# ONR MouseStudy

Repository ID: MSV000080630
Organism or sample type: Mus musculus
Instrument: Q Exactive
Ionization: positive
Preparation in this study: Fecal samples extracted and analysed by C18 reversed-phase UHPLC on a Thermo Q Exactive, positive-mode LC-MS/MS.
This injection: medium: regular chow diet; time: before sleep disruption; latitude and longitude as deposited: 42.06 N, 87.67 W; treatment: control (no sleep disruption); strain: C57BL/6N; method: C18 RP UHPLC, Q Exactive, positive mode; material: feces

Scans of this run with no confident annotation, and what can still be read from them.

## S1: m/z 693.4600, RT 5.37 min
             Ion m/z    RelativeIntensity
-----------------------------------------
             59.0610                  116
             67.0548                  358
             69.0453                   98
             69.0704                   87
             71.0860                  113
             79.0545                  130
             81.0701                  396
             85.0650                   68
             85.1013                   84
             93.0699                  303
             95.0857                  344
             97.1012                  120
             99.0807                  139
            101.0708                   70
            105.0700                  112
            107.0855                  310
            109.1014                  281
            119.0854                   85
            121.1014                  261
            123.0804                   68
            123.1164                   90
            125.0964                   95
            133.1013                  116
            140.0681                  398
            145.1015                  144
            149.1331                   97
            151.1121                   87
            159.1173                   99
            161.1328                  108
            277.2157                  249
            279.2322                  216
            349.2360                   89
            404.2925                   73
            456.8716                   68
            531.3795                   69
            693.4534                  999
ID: Ion C35H66NO12+, likely [M+NH4]+ of C35H62O12; structure open. What was isolated is the M+1 isotope of that ion.

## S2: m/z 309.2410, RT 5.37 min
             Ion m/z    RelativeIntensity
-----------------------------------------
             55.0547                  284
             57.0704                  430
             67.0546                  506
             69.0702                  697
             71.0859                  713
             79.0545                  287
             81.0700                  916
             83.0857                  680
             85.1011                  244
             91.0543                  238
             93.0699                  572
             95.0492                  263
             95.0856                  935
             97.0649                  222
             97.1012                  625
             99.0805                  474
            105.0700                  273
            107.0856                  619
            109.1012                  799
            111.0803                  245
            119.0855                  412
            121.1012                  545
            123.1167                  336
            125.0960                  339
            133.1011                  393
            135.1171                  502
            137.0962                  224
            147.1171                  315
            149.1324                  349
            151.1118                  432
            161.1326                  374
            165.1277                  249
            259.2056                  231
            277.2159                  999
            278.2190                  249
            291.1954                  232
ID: Tentatively the lipid FA 18:3;O methyl ester (C19H32O3, [M+H]+).
Peaks:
  277.2159 C18H29O2+ (loss of CH4O)
  259.2056 C18H27O+ (loss of CH6O2)
  165.1277 C11H17O+ (loss of C8H16O2)
  161.1326 C12H17+ (loss of C7H16O3)
  151.1118 C10H15O+ (loss of C9H18O2)
  149.1324 C11H17+ (loss of C8H16O3)
  147.1171 C11H15+ (loss of C8H18O3)
  137.0962 C9H13O+ (loss of C10H20O2)
  135.1171 C10H15+ (loss of C9H18O3)
  125.0960 C8H13O+ (loss of C11H20O2)
  123.1167 C9H15+ (loss of C10H18O3)
  119.0855 C9H11+ (loss of C10H22O3)
  111.0803 C7H11O+ (loss of C12H22O2)
  109.1012 C8H13+
  107.0856 C8H11+
  105.0700 C8H9+
  99.0805 C6H11O+
  97.1012 C7H13+
  97.0649 C6H9O+
  95.0856 C7H11+
  95.0492 C6H7O+
  93.0699 C7H9+
  91.0543 C7H7+
  85.1011 C6H13+
  83.0857 C6H11+
  81.0700 C6H9+
  79.0545 C6H7+
  71.0859 C5H11+
  69.0702 C5H9+
  67.0546 C5H7+
  57.0704 C4H9+
  55.0547 C4H7+

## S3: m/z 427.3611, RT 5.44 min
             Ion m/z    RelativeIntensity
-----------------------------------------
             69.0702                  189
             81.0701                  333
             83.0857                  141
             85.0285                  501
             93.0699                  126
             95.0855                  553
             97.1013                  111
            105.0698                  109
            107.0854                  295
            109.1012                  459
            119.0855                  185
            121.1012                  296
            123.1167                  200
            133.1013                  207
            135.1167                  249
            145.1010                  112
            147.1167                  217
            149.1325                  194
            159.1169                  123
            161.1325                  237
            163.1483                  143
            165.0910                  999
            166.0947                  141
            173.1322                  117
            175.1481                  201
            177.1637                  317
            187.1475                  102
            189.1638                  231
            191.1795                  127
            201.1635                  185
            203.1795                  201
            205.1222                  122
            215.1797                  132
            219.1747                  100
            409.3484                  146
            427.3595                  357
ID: Ion formula probably C25H48NO4+. What was isolated is the M+1 isotope of that ion.

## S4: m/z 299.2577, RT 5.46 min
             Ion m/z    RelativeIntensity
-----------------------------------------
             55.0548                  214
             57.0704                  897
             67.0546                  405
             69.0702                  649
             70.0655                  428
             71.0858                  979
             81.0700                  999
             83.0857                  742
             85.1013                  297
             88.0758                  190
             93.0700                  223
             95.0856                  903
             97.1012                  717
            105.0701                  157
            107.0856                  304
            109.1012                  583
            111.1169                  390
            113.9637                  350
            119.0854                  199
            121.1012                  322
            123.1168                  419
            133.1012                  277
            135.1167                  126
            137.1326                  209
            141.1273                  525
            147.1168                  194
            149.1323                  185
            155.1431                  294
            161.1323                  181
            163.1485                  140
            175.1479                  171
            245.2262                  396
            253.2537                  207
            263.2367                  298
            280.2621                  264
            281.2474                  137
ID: Precursor loses H2O to 281.2474, 2 H2O to 263.2367, CH2O2 to 253.2537, 3 H2O to 245.2262. Small ions: 137.1326 C10H17+, 123.1168 C9H15+, 111.1169 C8H15+, 109.1012 C8H13+, 97.1012 C7H13+, 95.0856 C7H11+, 93.0700 C7H9+, 88.0758 C4H10NO+, 85.1013 C6H13+, 83.0857 C6H11+, 81.0700 C6H9+, 71.0858 C5H11+, 70.0655 C4H8N+, 69.0702 C5H9+, 67.0546 C5H7+, 57.0704 C4H9+, 55.0548 C4H7+. No formula scored well. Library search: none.

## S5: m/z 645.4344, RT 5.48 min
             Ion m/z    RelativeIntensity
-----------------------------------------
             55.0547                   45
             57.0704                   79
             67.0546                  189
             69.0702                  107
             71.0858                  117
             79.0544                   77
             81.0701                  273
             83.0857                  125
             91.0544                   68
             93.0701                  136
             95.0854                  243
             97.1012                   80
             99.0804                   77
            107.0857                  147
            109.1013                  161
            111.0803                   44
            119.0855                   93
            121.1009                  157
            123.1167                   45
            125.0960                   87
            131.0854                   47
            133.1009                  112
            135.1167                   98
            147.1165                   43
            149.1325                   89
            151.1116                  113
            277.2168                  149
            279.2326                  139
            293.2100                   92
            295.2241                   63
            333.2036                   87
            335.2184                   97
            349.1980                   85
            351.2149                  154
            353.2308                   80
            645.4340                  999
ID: Ion C38H61O8+, likely [2M+H]+ of C19H30O4; structure open. This ion alone may not settle the call.
Peaks:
  645.4340 C38H61O8+ (precursor)
  353.2308 C20H33O5+
  351.2149 C20H31O5+
  293.2100 C18H29O3+
  279.2326 C18H31O2+
  277.2168 C18H29O2+
  151.1116 C10H15O+
  149.1325 C11H17+
  147.1165 C11H15+
  135.1167 C10H15+
  131.0854 C10H11+
  125.0960 C8H13O+
  123.1167 C9H15+
  119.0855 C9H11+
  111.0803 C7H11O+
  109.1013 C8H13+
  107.0857 C8H11+
  99.0804 C6H11O+
  97.1012 C7H13+
  95.0854 C7H11+
  93.0701 C7H9+
  91.0544 C7H7+
  83.0857 C6H11+
  81.0701 C6H9+
  79.0544 C6H7+
  71.0858 C5H11+
  69.0702 C5H9+
  67.0546 C5H7+
  57.0704 C4H9+
  55.0547 C4H7+

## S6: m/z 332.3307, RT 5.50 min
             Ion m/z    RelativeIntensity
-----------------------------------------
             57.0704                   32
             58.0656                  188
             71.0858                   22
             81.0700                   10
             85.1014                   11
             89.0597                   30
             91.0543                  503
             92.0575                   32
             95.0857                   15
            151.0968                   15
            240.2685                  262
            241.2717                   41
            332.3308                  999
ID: [M]+ of C23H42N; probably Benzyl-dimethyl-tetradecylammonium, CCCCCCCCCCCCCC[N+](C)(C)Cc1ccccc1 or a near isomer. Class: Benzene and substituted derivatives.
Peaks:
  332.3308 C23H42N+ (precursor)
  240.2685 C16H34N+ (loss of C7H8)
  91.0543 C7H7+
  71.0858 C5H11+
  58.0656 C3H8N+
  57.0704 C4H9+
Possible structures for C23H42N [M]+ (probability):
  0.82 Benzyl-dimethyl-tetradecylammonium, CCCCCCCCCCCCCC[N+](C)(C)Cc1ccccc1
  0.18 not listed

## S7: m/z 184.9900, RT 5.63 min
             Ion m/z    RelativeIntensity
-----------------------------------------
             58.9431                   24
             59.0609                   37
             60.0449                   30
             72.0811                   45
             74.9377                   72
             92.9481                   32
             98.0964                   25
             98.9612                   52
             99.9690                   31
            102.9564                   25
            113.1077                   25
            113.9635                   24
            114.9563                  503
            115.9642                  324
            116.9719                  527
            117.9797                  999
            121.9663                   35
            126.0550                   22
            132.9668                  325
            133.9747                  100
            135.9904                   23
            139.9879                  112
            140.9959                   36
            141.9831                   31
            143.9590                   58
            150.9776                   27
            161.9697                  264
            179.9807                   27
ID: Likely inorganic or metal-containing ion.

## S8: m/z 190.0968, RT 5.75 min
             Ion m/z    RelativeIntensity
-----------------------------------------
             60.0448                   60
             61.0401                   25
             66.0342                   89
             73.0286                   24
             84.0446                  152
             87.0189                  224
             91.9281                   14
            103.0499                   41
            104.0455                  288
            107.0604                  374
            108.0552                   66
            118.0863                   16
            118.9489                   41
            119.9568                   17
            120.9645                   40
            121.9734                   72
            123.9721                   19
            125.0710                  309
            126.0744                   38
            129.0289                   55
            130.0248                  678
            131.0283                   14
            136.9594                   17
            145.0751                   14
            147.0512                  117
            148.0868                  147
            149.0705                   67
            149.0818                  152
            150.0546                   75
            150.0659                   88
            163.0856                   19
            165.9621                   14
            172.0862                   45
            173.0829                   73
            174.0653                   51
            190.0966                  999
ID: Ion C10H12N3O+, likely [M+H]+ of C10H11N3O; structure open.
